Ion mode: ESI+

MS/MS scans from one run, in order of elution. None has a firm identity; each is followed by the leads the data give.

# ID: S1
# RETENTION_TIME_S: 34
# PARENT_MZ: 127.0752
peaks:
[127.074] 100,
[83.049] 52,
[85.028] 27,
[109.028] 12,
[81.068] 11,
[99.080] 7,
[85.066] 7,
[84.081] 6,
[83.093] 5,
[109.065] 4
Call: Precursor loses CO to 99.080, C2H2O to 85.066, C3H6 to 85.028. Fragments with one fitting formula: 109.065 C7H9O+, 85.066 C5H9O+. No confident formula. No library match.

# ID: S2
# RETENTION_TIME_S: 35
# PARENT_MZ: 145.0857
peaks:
[127.075] 100 C7H11O2+ (H2O lost),
[113.060] 11 C6H9O2+ (CH4O lost),
[99.080] 8 C6H11O+ (CH2O2 lost),
[85.032] 8,
[145.082] 7,
[81.069] 6 C6H9+ (CH2O2 + H2O lost),
[118.087] 6,
[122.022] 6,
[81.032] 5,
[109.047] 5,
[100.018] 5,
[115.074] 5,
[97.990] 4,
[98.030] 4,
[129.079] 4,
[113.030] 4
Call: Ion C7H13O3+, likely [M+H]+ of C7H12O3; structure open. Estimated probability 0.84.

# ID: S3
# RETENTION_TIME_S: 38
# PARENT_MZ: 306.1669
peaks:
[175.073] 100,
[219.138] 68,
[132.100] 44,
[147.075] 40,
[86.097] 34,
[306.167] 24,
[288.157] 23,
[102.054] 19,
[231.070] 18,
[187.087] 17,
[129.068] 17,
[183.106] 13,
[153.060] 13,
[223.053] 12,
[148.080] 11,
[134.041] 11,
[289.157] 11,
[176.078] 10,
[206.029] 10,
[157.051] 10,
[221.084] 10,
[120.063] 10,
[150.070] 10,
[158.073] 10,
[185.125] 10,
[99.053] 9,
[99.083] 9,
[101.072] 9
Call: Tentative composition C12H24N3O6+. This scan alone may not settle the call.

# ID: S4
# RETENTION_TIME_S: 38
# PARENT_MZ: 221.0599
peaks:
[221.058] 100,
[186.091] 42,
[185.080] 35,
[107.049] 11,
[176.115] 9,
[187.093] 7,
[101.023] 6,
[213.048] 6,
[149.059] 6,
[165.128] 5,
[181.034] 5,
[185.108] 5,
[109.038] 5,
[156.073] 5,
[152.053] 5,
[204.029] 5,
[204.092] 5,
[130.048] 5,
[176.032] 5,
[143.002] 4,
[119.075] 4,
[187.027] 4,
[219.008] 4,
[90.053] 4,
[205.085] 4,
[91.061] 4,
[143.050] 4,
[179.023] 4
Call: Tentative composition C10H10ClN4+. This scan alone may not settle the call.

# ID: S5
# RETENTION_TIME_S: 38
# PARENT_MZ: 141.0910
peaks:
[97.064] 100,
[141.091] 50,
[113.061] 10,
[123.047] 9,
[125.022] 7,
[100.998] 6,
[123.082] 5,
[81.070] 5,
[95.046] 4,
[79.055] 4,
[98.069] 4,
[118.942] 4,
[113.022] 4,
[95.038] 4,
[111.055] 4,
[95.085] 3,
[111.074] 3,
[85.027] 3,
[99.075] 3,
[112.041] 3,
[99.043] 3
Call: The ion is C8H13O2+. This scan alone may not settle the call.

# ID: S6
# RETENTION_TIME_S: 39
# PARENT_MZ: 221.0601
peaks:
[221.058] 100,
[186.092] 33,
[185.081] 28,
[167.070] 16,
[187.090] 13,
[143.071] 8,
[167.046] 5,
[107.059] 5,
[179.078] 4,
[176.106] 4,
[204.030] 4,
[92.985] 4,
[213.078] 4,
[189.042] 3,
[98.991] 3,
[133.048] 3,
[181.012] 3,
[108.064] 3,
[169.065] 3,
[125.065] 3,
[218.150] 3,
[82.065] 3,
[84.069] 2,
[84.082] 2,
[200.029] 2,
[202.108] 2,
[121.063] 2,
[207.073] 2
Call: Fragments with one fitting formula: 143.071 C7H11O3+, 82.065 C5H8N+. No confident formula. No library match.

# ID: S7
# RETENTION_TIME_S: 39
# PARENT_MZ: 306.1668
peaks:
[175.072] 100 C6H11N2O4+ (C6H13NO2 lost),
[147.078] 44,
[132.103] 37 C6H14NO2+ (C6H10N2O4 lost),
[223.057] 35,
[219.131] 34,
[306.168] 26 C12H24N3O6+ (precursor),
[270.145] 25 C12H20N3O4+ (2 H2O lost),
[173.130] 17,
[86.097] 16 C5H12N+,
[157.068] 16,
[176.079] 13,
[102.052] 11,
[127.087] 9 C6H11N2O+ (C6H13NO5 lost),
[186.096] 9,
[218.068] 8,
[288.159] 8,
[211.100] 8,
[109.068] 7,
[233.098] 7,
[173.010] 7,
[215.072] 7,
[156.075] 6,
[192.155] 6,
[180.057] 6,
[192.076] 6,
[197.082] 6 C10H13O4+ (C2H11N3O2 lost),
[220.149] 6,
[256.150] 6 C8H22N3O6+ (C4H2 lost)
Call: Ion C12H24N3O6+, likely [M+H]+ of C12H23N3O6; structure open. This scan alone may not settle the call. Estimated probability 0.74.
Chance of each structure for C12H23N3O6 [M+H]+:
- Ser-Ser-Leu, CC(C)CC(NC(=O)C(CO)NC(=O)C(N)CO)C(=O)O 0.25
- Ser-Ser-Ile, CCC(C)C(NC(=O)C(CO)NC(=O)C(N)CO)C(=O)O 0.08
- none of these 0.67

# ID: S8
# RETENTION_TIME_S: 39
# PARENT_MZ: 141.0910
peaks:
[97.065] 100 C6H9O+ (C2H4O lost),
[141.091] 55 C8H13O2+ (precursor),
[99.075] 7,
[123.043] 5,
[123.078] 5,
[124.039] 5,
[99.045] 5 C5H7O2+ (C3H6 lost),
[129.037] 4,
[85.065] 4,
[82.076] 3,
[123.096] 3,
[110.027] 3,
[113.099] 3,
[79.054] 3,
[95.048] 3,
[131.049] 3,
[122.017] 3,
[100.087] 2,
[81.069] 2,
[98.056] 2
Call: The ion is C8H13O2+. This scan alone may not settle the call. Estimated probability 0.98.
